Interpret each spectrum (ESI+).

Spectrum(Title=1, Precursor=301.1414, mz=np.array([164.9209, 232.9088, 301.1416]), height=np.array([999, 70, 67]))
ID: Composition C16H22NaO4+; not identified further. Another ion of the same compound would help confirm this. Much of the strong signal is not assigned to this ion. The spectrum may be mixed. Elutes at 40 s. Collision energy 27.5.

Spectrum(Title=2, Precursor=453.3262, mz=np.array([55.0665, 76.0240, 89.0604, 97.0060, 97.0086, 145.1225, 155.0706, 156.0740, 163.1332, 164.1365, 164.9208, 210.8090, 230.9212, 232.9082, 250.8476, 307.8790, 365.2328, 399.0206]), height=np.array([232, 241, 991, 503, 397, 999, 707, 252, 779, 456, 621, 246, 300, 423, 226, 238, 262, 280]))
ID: Composition C22H46NO8+; not identified further. The selected precursor is its M+1 isotope peak. Elutes at 40 s. Collision energy 27.5.

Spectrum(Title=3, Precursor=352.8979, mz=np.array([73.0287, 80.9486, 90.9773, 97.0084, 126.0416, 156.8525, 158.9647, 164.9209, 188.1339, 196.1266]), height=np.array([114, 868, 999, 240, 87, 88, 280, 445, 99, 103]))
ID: Likely inorganic or metal-containing ion. Elutes at 41 s. Collision energy 27.5.

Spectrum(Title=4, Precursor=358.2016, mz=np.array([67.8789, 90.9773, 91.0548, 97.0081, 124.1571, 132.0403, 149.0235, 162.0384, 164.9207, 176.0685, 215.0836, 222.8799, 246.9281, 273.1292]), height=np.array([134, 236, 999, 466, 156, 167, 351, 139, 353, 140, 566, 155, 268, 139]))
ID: Tentative composition C21H28NO4+. Much of the strong signal is not assigned to this ion. Elutes at 41 s. Collision energy 27.5.

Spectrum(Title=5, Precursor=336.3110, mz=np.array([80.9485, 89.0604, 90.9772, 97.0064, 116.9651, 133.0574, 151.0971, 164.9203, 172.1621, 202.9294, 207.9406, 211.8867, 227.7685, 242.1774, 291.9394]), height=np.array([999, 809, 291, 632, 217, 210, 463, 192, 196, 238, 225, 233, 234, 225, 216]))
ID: Composition C18H42NO4+; not identified further. This scan alone may not settle the call. Much of the strong signal is not assigned to this ion. The spectrum may be mixed. Elutes at 42 s. Collision energy 27.5.

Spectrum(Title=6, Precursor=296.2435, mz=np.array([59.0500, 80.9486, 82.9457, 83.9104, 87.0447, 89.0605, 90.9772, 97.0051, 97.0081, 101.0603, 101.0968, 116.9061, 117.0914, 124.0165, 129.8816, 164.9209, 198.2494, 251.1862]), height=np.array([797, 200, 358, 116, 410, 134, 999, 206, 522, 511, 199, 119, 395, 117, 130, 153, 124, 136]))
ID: Tentative composition C14H34NO5+. This spectrum alone may not be enough to confirm it. Much of the strong signal is not assigned to this ion. The spectrum may be mixed. Elutes at 42 s. Collision energy 27.5.

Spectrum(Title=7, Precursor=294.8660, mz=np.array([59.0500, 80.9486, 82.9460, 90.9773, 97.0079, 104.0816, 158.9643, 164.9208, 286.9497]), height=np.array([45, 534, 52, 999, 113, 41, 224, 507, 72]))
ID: Likely inorganic or metal-containing ion. The spectrum may be mixed. Elutes at 43 s. Collision energy 27.5.

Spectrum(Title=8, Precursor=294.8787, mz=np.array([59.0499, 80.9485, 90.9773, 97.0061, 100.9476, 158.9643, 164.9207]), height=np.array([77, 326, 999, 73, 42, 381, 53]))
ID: Likely inorganic or metal-containing ion. The spectrum may be mixed. Elutes at 44 s. Collision energy 27.5.

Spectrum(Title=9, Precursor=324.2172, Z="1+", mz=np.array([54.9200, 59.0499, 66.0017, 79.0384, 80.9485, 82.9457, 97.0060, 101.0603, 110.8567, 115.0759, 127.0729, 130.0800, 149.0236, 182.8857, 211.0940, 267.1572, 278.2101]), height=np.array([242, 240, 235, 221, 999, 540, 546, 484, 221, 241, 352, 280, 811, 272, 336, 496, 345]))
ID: C18H30NO4+; most likely C18H26O4 as [M+NH4]+. No structure assigned. Elutes at 44 s. Collision energy 27.5.

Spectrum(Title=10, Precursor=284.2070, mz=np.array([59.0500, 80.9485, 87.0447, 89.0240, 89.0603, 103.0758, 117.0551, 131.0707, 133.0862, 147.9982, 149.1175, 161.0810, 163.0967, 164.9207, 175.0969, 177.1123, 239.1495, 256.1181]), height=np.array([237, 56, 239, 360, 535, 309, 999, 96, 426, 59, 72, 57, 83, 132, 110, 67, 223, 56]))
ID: C12H30NO6+; most likely C12H26O6 as [M+NH4]+. No structure assigned. The spectrum may be mixed. Elutes at 55 s. Collision energy 27.5.
Peak assignments: m/z 239.1495 C10H23O6+ (loss of C2H7N); m/z 149.1175 C7H17O3+ (loss of C5H13NO3); m/z 133.0862 C6H13O3+ (loss of C6H17NO3); m/z 131.0707 C6H11O3+ (loss of C6H19NO3); m/z 117.0551 C5H9O3+ (loss of C7H21NO3); m/z 103.0758 C5H11O2+ (loss of C7H19NO4); m/z 89.0603 C4H9O2+ (loss of C8H21NO4); m/z 89.0240 C3H5O3+ (loss of C9H25NO3); m/z 87.0447 C4H7O2+ (loss of C8H23NO4); m/z 59.0500 C3H7O+

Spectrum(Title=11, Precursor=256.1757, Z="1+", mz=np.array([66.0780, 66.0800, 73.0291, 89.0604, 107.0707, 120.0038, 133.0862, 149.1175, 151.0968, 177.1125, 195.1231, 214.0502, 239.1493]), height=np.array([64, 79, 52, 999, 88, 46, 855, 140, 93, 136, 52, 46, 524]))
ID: Likely pentaethylene glycol, OCCOCCOCCOCCOCCO (C10H22O6, [M+NH4]+). Class: Organooxygen compounds. Elutes at 56 s. Collision energy 27.5.
Peak assignments: m/z 239.1493 C10H23O6+ (loss of NH3); m/z 195.1231 C8H19O5+ (loss of C2H7NO); m/z 177.1125 C8H17O4+ (loss of C2H9NO2); m/z 151.0968 C6H15O4+ (loss of C4H11NO2); m/z 149.1175 C7H17O3+ (loss of C3H9NO3); m/z 133.0862 C6H13O3+ (loss of C4H13NO3); m/z 107.0707 C4H11O3+ (loss of C6H15NO3); m/z 89.0604 C4H9O2+ (loss of C6H17NO4); m/z 73.0291 C3H5O2+ (loss of C7H21NO4)
Chance of each structure for C10H22O6 [M+NH4]+: pentaethylene glycol, OCCOCCOCCOCCOCCO: 89%; not listed: 11%

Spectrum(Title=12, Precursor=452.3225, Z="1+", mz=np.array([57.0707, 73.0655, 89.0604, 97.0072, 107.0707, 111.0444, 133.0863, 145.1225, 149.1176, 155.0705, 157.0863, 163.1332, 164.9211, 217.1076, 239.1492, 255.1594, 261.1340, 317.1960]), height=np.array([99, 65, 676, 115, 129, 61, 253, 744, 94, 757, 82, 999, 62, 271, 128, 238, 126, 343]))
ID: Likely Bis[2-(2-butoxyethoxy)ethyl] hexandioate, CCCCOCCOCCOC(=O)CCCCC(=O)OCCOCCOCCCC (C22H42O8, [M+NH4]+). Elutes at 57 s. Collision energy 27.5.
Peak assignments: m/z 239.1492 C10H23O6+; m/z 217.1076 C10H17O5+; m/z 163.1332 C8H19O3+; m/z 157.0863 C8H13O3+; m/z 155.0705 C8H11O3+; m/z 149.1176 C7H17O3+; m/z 145.1225 C8H17O2+; m/z 133.0863 C6H13O3+; m/z 111.0444 C6H7O2+; m/z 107.0707 C4H11O3+; m/z 89.0604 C4H9O2+; m/z 73.0655 C4H9O+; m/z 57.0707 C4H9+
Chance of each structure for C22H42O8 [M+NH4]+: Bis[2-(2-butoxyethoxy)ethyl] hexandioate, CCCCOCCOCCOC(=O)CCCCC(=O)OCCOCCOCCCC: 71%; not listed: 29%

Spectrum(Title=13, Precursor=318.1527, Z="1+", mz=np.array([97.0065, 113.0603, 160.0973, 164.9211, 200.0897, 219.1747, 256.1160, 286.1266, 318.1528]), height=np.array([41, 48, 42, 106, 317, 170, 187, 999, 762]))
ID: Precursor loses CH4O to 286.1266. Ranked ion formulas (unconfirmed): C12H25NNaO7+ 0.14. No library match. Elutes at 58 s. Collision energy 27.5.

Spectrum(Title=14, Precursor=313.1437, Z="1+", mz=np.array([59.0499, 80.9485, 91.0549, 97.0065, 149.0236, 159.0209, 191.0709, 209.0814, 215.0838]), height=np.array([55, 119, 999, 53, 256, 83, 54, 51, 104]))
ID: [M+H]+ of C19H20O4; probably Benzyl butyl phthalate, CCCCOC(=O)c1ccccc1C(=O)OCc1ccccc1 or a near isomer. Class: Benzene and substituted derivatives. Elutes at 59 s. Collision energy 27.5.
Peak assignments: m/z 209.0814 C11H13O4+ (loss of C8H8); m/z 191.0709 C11H11O3+ (loss of C8H10O); m/z 149.0236 C8H5O3+ (loss of C11H16O); m/z 91.0549 C7H7+; m/z 59.0499 C3H7O+
Chance of each structure for C19H20O4 [M+H]+: Benzyl butyl phthalate, CCCCOC(=O)c1ccccc1C(=O)OCc1ccccc1: 82%; not listed: 18%

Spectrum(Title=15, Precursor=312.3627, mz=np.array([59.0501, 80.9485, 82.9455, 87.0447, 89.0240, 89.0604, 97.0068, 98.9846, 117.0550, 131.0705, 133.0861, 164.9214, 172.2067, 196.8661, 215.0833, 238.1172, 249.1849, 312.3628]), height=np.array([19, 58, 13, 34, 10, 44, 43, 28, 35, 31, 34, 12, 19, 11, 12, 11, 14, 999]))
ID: Small ions: 172.2067 C11H26N+, 89.0604 C4H9O2+, 89.0240 C3H5O3+, 87.0447 C4H7O2+. Often a marker: 89.0604 (polyethylene glycol unit); isomers are possible. No confident formula. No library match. The spectrum may be mixed. Elutes at 59 s. Collision energy 27.5.

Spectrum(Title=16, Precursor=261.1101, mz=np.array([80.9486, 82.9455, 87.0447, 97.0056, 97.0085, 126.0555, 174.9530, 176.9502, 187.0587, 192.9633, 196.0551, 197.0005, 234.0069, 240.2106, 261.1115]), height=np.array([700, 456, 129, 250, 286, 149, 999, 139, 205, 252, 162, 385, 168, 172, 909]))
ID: Small ions: 126.0555 C6H8NO2+, 87.0447 C4H7O2+. No confident formula. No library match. Elutes at 60 s. Collision energy 27.5.

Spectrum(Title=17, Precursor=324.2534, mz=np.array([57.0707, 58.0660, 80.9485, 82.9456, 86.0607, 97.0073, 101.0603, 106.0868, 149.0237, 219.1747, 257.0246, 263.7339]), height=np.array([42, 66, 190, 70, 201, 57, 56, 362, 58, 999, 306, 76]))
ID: C19H34NO3+; most likely C19H33NO3 as [M+H]+. No structure assigned. Class: Benzene and substituted derivatives. The spectrum may be mixed. Elutes at 60 s. Collision energy 27.5.
Peak assignments: m/z 219.1747 C15H23O+ (loss of C4H11NO2); m/z 106.0868 C4H12NO2+; m/z 101.0603 C5H9O2+; m/z 86.0607 C4H8NO+; m/z 58.0660 C3H8N+; m/z 57.0707 C4H9+
Chance of each structure for C19H33NO3 [M+H]+: 4-[[bis(2-hydroxyethyl)amino]methyl]-2,6-ditert-butylphenol, CC(C)(C)c1cc(CN(CCO)CCO)cc(C(C)(C)C)c1O: 48%; 2-[[bis(2-hydroxyethyl)amino]methyl]-4,6-ditert-butylphenol, CC(C)(C)c1cc(CN(CCO)CCO)c(O)c(C(C)(C)C)c1: 5%; not listed: 47%

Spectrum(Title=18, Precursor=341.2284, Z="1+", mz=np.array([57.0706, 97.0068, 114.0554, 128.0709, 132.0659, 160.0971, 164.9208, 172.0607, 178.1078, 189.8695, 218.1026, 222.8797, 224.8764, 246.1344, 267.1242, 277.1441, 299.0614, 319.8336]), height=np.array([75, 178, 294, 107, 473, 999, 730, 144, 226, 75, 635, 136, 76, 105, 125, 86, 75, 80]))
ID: Tentative composition C14H33N2O7+. Another ion of the same compound would help confirm this. Elutes at 61 s. Collision energy 27.5.
Peak assignments: m/z 246.1344 C11H20NO5+ (loss of C3H13NO2); m/z 178.1078 C7H16NO4+ (loss of C7H17NO3); m/z 172.0607 C7H10NO4+ (loss of C7H23NO3); m/z 160.0971 C7H14NO3+ (loss of C7H19NO4); m/z 132.0659 C5H10NO3+; m/z 128.0709 C6H10NO2+; m/z 114.0554 C5H8NO2+; m/z 57.0706 C4H9+

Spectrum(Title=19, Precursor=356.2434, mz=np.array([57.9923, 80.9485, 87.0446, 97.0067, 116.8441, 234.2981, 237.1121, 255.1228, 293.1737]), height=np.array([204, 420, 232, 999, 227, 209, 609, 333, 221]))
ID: Tentative composition C19H34NO5+. This scan alone may not settle the call. The spectrum may be mixed. Elutes at 63 s. Collision energy 27.5.

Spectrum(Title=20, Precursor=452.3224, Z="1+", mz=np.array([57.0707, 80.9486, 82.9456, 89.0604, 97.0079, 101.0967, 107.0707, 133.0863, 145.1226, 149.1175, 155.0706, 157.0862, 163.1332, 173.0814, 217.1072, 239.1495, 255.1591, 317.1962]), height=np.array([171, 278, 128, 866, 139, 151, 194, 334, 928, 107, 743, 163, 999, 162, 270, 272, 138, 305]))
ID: Likely Bis[2-(2-butoxyethoxy)ethyl] hexandioate, CCCCOCCOCCOC(=O)CCCCC(=O)OCCOCCOCCCC (C22H42O8, [M+NH4]+). Elutes at 66 s. Collision energy 27.5.
Peak assignments: m/z 239.1495 C10H23O6+; m/z 217.1072 C10H17O5+; m/z 173.0814 C8H13O4+; m/z 163.1332 C8H19O3+; m/z 157.0862 C8H13O3+; m/z 155.0706 C8H11O3+; m/z 149.1175 C7H17O3+; m/z 145.1226 C8H17O2+; m/z 133.0863 C6H13O3+; m/z 107.0707 C4H11O3+; m/z 101.0967 C6H13O+; m/z 89.0604 C4H9O2+; m/z 57.0707 C4H9+
Chance of each structure for C22H42O8 [M+NH4]+: Bis[2-(2-butoxyethoxy)ethyl] hexandioate, CCCCOCCOCCOC(=O)CCCCC(=O)OCCOCCOCCCC: 71%; not listed: 29%

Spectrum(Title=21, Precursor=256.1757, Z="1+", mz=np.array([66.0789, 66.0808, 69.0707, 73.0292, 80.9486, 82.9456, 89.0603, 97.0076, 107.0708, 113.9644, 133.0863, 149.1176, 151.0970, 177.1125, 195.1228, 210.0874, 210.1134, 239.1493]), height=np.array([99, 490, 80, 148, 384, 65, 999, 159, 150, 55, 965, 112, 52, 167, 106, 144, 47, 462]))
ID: Likely pentaethylene glycol, OCCOCCOCCOCCOCCO (C10H22O6, [M+NH4]+). Class: Organooxygen compounds. The spectrum may be mixed. Elutes at 66 s. Collision energy 27.5.
Peak assignments: m/z 239.1493 C10H23O6+ (loss of NH3); m/z 195.1228 C8H19O5+ (loss of C2H7NO); m/z 177.1125 C8H17O4+ (loss of C2H9NO2); m/z 151.0970 C6H15O4+ (loss of C4H11NO2); m/z 149.1176 C7H17O3+ (loss of C3H9NO3); m/z 133.0863 C6H13O3+ (loss of C4H13NO3); m/z 107.0708 C4H11O3+ (loss of C6H15NO3); m/z 89.0603 C4H9O2+ (loss of C6H17NO4); m/z 73.0292 C3H5O2+ (loss of C7H21NO4); m/z 69.0707 C5H9+ (loss of C5H17NO6)
Chance of each structure for C10H22O6 [M+NH4]+: pentaethylene glycol, OCCOCCOCCOCCOCCO: 85%; not listed: 15%

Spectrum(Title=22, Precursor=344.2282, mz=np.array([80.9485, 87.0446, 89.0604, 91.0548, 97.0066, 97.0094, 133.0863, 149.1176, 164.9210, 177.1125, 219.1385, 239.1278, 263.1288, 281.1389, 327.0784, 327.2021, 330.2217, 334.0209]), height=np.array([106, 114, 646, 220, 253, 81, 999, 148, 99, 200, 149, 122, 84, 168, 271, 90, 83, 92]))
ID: Likely heptaethylene glycol, OCCOCCOCCOCCOCCOCCOCCO (C14H30O8, [M+NH4]+). The spectrum may be mixed. Elutes at 67 s. Collision energy 27.5.
Peak assignments: m/z 327.2021 C14H31O8+ (loss of NH3); m/z 177.1125 C8H17O4+ (loss of C6H17NO4); m/z 149.1176 C7H17O3+ (loss of C7H17NO5); m/z 133.0863 C6H13O3+; m/z 91.0548 C7H7+; m/z 89.0604 C4H9O2+; m/z 87.0446 C4H7O2+
Chance of each structure for C14H30O8 [M+NH4]+: heptaethylene glycol, OCCOCCOCCOCCOCCOCCOCCO: 71%; not listed: 29%

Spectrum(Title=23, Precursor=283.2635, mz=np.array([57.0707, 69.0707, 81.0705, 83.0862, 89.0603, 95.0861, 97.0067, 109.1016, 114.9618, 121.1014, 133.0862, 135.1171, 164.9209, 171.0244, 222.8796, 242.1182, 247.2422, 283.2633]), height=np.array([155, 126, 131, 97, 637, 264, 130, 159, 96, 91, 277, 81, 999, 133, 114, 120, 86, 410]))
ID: C18H35O2+; most likely C18H34O2 as [M+H]+. No structure assigned. The spectrum may be mixed. Elutes at 67 s. Collision energy 27.5.

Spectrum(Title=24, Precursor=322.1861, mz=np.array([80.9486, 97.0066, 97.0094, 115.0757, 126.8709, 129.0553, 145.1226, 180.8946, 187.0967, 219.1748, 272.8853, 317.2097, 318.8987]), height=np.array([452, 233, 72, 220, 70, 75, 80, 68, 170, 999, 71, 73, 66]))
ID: Small ions: 145.1226 C8H17O2+, 129.0553 C6H9O3+, 115.0757 C6H11O2+. No confident formula. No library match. The spectrum may be mixed. Elutes at 67 s. Collision energy 27.5.

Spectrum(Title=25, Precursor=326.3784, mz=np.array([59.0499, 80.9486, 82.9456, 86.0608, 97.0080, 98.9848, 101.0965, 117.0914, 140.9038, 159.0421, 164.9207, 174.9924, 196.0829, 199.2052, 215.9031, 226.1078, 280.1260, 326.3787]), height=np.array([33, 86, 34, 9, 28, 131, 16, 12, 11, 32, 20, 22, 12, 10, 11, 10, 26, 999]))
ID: Small ions: 117.0914 C6H13O2+, 101.0965 C6H13O+. No confident formula. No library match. Elutes at 69 s. Collision energy 27.5.

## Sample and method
MS platform: Thermo Q Exactive Orbitrap
Run type: blank
Method: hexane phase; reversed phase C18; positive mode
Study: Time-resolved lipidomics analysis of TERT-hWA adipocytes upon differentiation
